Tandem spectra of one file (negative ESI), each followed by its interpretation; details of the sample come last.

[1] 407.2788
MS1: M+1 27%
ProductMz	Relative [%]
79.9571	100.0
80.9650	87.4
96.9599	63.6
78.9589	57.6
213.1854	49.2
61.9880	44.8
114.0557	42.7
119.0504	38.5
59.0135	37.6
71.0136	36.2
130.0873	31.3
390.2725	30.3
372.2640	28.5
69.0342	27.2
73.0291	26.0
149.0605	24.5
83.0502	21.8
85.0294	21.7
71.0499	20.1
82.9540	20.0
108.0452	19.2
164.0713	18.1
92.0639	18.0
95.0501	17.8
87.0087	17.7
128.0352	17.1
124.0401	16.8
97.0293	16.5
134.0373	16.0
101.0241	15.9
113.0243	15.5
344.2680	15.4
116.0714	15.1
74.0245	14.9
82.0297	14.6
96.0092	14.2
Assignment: The ion is C24H39O5-. A better scan would help confirm this. Some main peaks are unassigned, so the spectrum may be mixed. Eluted at 327 s. Energy setting: 77.

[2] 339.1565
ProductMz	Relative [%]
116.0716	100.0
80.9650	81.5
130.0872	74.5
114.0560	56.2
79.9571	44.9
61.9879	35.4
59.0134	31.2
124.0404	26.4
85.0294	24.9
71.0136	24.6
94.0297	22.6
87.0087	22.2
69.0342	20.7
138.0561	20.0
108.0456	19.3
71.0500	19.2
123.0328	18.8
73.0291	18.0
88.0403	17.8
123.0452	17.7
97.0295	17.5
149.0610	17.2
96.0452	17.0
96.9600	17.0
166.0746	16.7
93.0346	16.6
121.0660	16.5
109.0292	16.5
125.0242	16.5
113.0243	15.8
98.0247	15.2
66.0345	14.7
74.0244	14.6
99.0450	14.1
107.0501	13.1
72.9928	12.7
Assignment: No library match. Formula: undetermined. Small ions: 138.0561 C7H8NO2-, 130.0872 C6H12NO2-, 125.0242 C6H5O3-, 124.0404 C6H6NO2-, 123.0452 C7H7O2-, 121.0660 C8H9O-, 116.0716 C5H10NO2-, 114.0560 C5H8NO2-, 113.0243 C5H5O3-, 109.0292 C6H5O2-, 108.0456 C6H6NO-, 107.0501 C7H7O-, 99.0450 C5H7O2-, 98.0247 C4H4NO2-, 97.0295 C5H5O2-, 96.0452 C5H6NO-, 94.0297 C5H4NO-, 93.0346 C6H5O-, 88.0403 C3H6NO2-, 87.0087 C3H3O3-, 85.0294 C4H5O2-, 74.0244 C2H4NO2-, 73.0291 C3H5O2-, 72.9928 C2HO3-, 71.0500 C4H7O-, 71.0136 C3H3O2-, 69.0342 C4H5O-, 66.0345 C4H4N-, 59.0134 C2H3O2-. The spectrum may be mixed. Eluted at 327 s. Energy setting: 77.

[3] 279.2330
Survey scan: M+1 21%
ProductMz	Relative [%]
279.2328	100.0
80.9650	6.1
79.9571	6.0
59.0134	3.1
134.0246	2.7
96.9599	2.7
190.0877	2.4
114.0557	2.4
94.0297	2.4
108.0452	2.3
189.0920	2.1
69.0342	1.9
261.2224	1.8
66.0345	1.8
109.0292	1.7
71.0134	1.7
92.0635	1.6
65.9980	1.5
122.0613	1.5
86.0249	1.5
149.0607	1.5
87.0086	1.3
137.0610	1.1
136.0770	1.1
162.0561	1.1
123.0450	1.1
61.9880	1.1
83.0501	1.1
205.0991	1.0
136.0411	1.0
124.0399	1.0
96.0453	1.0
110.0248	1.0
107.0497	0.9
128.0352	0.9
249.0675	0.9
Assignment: The ion is C18H31O2-. Eluted at 326 s. Energy setting: 77.

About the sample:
Species named by the depositors: Mus musculus
Acquired on: Thermo Q Exactive Orbitrap
Study design: Germ-free NOD mice were colonized with stool microbiota from human trial participants who did or did not respond to short-chain fatty acid biotherapy. Stool metabolomes of the pups were compared between mice receiving responder and non-responder microbiota.
Sample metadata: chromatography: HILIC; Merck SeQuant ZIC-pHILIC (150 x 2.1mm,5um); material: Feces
Title: Human to mouse microbiota transfer model demonstrates disease-modifying effects of the short-chain fatty acid biotherapy modified microbiota
